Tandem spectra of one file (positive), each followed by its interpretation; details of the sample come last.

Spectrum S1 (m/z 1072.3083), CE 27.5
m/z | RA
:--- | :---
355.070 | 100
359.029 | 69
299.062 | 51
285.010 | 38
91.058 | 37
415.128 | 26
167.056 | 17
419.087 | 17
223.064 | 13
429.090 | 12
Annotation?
Likely siloxane background ion. RT 657 s.

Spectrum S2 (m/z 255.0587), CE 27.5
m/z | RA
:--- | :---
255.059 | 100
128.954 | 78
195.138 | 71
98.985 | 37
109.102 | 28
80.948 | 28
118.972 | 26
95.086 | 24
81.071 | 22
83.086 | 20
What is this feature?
No confident formula. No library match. The spectrum may be mixed. RT 658 s.

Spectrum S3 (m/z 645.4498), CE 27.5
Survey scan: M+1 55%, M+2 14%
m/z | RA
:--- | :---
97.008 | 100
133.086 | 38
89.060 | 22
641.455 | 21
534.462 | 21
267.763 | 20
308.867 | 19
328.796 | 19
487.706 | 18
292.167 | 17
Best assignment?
The ion is C37H66KO6+. This ion alone may not settle the call. Some main peaks are unassigned, so the spectrum may be mixed. RT 667 s.

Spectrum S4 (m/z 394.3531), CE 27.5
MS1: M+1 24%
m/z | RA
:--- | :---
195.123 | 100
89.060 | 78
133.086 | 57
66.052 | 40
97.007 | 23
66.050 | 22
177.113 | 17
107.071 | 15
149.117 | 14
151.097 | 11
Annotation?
Ion C21H48NO5+, likely [M+NH4]+ of C21H44O5; structure open. Likely class: Organooxygen compounds. RT 669 s.
Fragment ions: 107.071 C4H11O3+ | 149.117 C7H17O3+ | 151.097 C6H15O4+ | 195.123 C8H19O5+
Possible structures for C21H44O5 [M+NH4]+ (probability): 2-[2-[2-(2-tridecoxyethoxy)ethoxy]ethoxy]ethanol, CCCCCCCCCCCCCOCCOCCOCCOCCO, p=0.23 | CCCCCCCCCCCC(C)OCCOCCOCCOCCO (in silico), p=0.04 | none of these, p=0.73

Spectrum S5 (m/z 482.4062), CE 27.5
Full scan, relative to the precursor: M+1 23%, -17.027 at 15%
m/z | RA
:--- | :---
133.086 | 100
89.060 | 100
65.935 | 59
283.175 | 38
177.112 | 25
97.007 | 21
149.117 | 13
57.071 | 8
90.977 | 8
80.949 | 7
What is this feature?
Ion C25H56NO7+, likely [M+NH4]+ of C25H52O7; structure open. Likely class: Organooxygen compounds. RT 689 s.
Fragment ions: 57.071 C4H9+ | 149.117 C7H17O3+
Possible structures for C25H52O7 [M+NH4]+ (probability): CCCCCCCCCCCCCOCCOCCOCCOCCOCCOCCO, p=0.27 | CCCCCCCCCCCC(C)OCCOCCOCCOCCOCCOCCO (in silico), p=0.08 | none of these, p=0.65

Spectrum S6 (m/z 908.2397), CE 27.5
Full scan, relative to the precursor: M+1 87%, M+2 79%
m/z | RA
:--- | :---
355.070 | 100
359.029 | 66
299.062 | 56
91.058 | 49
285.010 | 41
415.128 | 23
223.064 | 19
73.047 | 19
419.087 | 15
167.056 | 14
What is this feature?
Likely siloxane background ion. RT 696 s.

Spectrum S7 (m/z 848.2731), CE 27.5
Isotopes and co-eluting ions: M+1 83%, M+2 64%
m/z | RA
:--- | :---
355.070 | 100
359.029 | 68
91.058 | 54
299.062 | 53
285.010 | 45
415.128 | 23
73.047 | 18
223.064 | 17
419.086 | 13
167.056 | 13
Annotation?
Likely siloxane background ion. RT 697 s.

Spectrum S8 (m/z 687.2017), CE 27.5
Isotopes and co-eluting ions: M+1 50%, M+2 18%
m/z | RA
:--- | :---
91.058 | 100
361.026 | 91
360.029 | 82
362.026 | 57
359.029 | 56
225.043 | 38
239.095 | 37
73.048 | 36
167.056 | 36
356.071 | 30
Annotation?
No confident formula. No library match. RT 706 s.

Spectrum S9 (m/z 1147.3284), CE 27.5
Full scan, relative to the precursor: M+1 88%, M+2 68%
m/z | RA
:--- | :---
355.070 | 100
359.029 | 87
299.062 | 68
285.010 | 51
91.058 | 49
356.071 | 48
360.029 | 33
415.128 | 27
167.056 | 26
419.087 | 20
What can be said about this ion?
Likely siloxane background ion. RT 715 s.

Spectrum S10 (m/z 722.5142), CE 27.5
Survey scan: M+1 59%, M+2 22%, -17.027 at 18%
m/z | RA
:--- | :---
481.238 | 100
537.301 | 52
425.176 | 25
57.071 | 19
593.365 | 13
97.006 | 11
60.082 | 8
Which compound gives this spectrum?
Fragments with one fitting formula: 60.082 C3H10N+, 57.071 C4H9+. Ranked ion formulas (unconfirmed): C48H68NO4+ (score 0.32, explains 65%). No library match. RT 717 s.

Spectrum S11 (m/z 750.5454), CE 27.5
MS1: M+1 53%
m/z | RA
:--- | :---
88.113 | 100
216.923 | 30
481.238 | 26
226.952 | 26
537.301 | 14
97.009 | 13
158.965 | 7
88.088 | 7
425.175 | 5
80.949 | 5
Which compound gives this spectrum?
Likely the lipid PE O-36:3 (C41H78NO7P, [M+Na]+). This ion alone may not settle the call. RT 719 s.
Fragment ions: 88.113 C5H14N+

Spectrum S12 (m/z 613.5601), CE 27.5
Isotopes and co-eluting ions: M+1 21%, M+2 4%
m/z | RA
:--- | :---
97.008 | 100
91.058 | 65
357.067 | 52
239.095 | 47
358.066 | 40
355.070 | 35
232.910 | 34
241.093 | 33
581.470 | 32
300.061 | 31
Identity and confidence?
The ion is C37H74NO5+. What was isolated is the M+1 isotope of that ion. RT 722 s.

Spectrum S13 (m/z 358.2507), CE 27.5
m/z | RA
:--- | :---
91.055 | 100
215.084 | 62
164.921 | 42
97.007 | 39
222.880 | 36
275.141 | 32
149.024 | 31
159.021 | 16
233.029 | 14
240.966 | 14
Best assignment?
Fragments with one fitting formula: 91.055 C7H7+. Often a marker: 91.055 (benzyl or tropylium); isomers are possible. No confident formula. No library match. The spectrum may be mixed. RT 744 s.

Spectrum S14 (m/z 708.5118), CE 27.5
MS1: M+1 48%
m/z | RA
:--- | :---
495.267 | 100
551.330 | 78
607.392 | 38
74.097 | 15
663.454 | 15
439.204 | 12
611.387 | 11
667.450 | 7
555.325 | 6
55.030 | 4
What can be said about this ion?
Losses from the precursor: C2H7N to 663.454. Fragments with one fitting formula: 74.097 C4H12N+. No confident formula. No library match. RT 750 s.

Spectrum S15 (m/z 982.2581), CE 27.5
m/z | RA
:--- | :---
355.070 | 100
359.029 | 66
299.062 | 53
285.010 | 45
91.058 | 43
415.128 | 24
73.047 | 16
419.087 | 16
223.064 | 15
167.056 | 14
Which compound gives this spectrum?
Likely siloxane background ion. RT 761 s.

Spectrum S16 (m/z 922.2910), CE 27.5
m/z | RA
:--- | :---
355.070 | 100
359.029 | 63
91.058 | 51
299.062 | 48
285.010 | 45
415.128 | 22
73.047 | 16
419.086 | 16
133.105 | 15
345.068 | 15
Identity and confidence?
Likely siloxane background ion. RT 762 s.

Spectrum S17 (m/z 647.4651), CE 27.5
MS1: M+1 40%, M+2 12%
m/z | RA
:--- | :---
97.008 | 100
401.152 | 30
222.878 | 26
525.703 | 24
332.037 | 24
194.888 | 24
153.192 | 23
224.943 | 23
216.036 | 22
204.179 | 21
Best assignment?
Best ion formula, uncertain: C37H68KO6+. This ion alone may not settle the call. Some main peaks are unassigned, so the spectrum may be mixed. RT 766 s.

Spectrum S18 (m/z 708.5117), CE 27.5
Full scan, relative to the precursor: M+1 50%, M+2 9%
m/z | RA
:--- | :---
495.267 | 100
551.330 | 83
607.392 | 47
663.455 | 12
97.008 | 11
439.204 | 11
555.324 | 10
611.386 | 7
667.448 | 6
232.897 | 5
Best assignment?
Losses from the precursor: C2H7N to 663.455. Ranked ion formulas (unconfirmed): C44H71NO4P+ (score 0.18, explains 64%). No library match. RT 783 s.

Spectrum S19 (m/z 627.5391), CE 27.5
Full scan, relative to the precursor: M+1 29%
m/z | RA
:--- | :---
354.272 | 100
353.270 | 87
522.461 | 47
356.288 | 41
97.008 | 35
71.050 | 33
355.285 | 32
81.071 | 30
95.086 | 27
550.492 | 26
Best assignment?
Best ion formula, uncertain: C37H72NO6+. Likely class: Glycerolipids. What was isolated is the M+1 isotope of that ion. RT 784 s.

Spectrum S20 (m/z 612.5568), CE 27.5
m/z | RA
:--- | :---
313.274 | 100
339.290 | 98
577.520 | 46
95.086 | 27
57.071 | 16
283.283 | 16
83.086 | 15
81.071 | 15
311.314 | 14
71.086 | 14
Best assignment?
Ion C37H74NO5+, likely [M+NH4]+ of C37H70O5; structure open. Likely class: Glycerolipids. The spectrum may be mixed. RT 800 s.
Fragment ions: 57.071 C4H9+ | 71.086 C5H11+ | 81.071 C6H9+ | 83.086 C6H11+ | 95.086 C7H11+ | 313.274 C19H37O3+ | 339.290 C21H39O3+ | 577.520 C37H69O4+ (loss of H2O + NH3)

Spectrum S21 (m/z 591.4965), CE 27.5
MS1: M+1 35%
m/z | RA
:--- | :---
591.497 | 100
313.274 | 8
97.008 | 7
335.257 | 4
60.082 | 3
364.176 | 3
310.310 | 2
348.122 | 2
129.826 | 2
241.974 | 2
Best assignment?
Best ion formula, uncertain: C35H68NaO5+. RT 811 s.

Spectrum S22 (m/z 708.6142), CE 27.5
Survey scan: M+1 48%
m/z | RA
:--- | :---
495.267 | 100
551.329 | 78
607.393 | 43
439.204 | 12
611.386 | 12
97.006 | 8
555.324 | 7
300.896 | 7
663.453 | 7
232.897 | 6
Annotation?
Best ion formula, uncertain: C43H82NO6+. This spectrum alone may not be enough to confirm it. Some main peaks are unassigned, so the spectrum may be mixed. RT 813 s.

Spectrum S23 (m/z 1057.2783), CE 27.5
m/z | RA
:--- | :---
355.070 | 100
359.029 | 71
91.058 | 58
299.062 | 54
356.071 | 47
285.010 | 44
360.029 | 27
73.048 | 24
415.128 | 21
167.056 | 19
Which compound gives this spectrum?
Likely siloxane background ion. RT 813 s.

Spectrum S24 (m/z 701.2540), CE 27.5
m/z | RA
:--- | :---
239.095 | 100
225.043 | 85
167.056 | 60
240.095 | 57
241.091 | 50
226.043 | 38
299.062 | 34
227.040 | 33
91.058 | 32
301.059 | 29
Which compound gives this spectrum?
No confident formula. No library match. The spectrum may be mixed. RT 815 s.

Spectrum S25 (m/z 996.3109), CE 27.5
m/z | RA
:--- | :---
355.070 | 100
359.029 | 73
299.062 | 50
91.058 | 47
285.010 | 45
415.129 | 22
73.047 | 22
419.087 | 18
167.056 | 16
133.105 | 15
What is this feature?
Likely siloxane background ion. RT 822 s.

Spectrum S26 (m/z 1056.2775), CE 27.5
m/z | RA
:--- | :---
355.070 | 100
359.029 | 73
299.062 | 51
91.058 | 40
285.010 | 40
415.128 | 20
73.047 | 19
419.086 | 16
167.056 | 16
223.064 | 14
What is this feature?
Likely siloxane background ion. RT 824 s.

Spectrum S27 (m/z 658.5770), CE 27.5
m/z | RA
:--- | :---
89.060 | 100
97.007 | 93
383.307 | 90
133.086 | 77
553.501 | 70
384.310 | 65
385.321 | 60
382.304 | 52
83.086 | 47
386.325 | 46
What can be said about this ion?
Fragments with one fitting formula: 133.086 C6H13O3+, 89.060 C4H9O2+, 83.086 C6H11+. Often a marker: 133.086 (polyethylene glycol unit), 89.060 (polyethylene glycol unit); isomers are possible. No confident formula. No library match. RT 840 s.

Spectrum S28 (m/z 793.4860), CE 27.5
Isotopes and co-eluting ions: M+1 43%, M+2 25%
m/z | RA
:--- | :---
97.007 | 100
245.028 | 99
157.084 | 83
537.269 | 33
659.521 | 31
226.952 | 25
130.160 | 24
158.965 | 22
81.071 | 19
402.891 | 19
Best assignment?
Fragments with one fitting formula: 130.160 C8H20N+, 81.071 C6H9+. No confident formula. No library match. RT 851 s.

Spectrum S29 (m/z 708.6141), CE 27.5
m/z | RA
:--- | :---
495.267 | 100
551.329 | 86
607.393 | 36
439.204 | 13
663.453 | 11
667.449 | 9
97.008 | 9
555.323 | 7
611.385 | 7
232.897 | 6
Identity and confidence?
Best ion formula, uncertain: C43H82NO6+. This spectrum alone may not be enough to confirm it. Some main peaks are unassigned, so the spectrum may be mixed. The spectrum may be mixed. RT 852 s.

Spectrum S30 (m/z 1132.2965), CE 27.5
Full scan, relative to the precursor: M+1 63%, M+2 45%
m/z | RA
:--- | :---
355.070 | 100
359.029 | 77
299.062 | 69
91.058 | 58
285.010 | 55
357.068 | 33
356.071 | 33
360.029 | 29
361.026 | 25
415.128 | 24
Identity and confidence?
Likely siloxane background ion. RT 869 s.

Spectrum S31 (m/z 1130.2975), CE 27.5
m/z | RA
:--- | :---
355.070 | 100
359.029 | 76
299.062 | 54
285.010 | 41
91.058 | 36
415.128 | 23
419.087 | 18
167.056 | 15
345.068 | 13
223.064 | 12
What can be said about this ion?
Likely siloxane background ion. RT 870 s.

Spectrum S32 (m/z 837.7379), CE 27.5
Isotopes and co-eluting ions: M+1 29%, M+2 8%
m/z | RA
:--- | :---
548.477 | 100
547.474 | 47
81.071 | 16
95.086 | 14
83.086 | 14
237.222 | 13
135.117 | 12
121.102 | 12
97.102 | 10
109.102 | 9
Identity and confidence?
Best ion formula, uncertain: C51H98NO7+. Likely class: Glycerolipids. What was isolated is the M+1 isotope of that ion. RT 875 s.

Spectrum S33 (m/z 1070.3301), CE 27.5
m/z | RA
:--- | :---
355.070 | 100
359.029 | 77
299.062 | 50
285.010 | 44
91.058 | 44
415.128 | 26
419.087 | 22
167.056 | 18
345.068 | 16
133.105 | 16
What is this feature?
Likely siloxane background ion. RT 878 s.

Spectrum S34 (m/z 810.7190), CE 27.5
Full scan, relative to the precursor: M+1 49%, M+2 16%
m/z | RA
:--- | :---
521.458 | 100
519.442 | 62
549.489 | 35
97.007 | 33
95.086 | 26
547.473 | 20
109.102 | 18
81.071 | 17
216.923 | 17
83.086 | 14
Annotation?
Ion C49H96NO7+, likely [M+NH4]+ of C49H92O7; structure open. Likely class: Glycerolipids. RT 886 s.
Fragment ions: 81.071 C6H9+ | 83.086 C6H11+ | 95.086 C7H11+ | 109.102 C8H13+ | 521.458 C33H61O4+ | 549.489 C35H65O4+

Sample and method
Sample origin: Homo sapiens
Mass spectrometer: Thermo Q Exactive Orbitrap
Strain: TERT-hWA
Material: Adipocyte spheroids
Method: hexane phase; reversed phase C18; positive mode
Extract: hexane phase
Treatment: adipogenic differentiation cocktail
Time: day 19
Dataset: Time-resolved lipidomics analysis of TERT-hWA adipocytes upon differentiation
